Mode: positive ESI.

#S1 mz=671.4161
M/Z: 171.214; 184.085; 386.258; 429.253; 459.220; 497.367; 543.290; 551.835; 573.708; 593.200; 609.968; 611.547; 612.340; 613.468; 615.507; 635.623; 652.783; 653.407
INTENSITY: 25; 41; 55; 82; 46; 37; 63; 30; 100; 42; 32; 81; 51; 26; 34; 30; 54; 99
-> Losses from the precursor: H2O to 653.407, C3H9N to 612.340. Observed at 49.1 min.

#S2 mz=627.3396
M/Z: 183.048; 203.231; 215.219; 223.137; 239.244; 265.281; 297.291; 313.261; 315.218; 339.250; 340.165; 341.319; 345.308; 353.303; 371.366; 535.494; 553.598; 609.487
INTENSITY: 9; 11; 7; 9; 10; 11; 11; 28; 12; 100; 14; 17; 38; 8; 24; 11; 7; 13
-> Unassigned. Observed at 49.0 min.

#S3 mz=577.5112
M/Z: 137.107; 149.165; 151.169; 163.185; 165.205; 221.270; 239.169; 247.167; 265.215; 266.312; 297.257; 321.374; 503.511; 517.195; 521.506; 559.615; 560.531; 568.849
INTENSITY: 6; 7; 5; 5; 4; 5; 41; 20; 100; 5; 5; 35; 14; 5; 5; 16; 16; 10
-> Losses from the precursor: C2H2O3 to 503.511. By mass alone: 137.107 C8H13N2+. Observed at 48.6 min.

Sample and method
Source: Homo sapiens
MS platform: LTQ Orbitrap Velos
Preparation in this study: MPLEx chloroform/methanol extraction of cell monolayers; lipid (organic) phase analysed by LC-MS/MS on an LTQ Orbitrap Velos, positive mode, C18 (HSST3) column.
This injection: time: 48 h; method: lipidomics LC-MS/MS, positive mode, C18 column, LTQ Orbitrap Velos; material: cultured lung cells, lipid extract; strain: Calu-3; treatment: pandemic H1N1 influenza virus (Cal04); extract: MPLEx chloroform/methanol, organic phase (lipids)
Dataset: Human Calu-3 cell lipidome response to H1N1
Keywords: omics, lipidomics, H7N9
MassIVE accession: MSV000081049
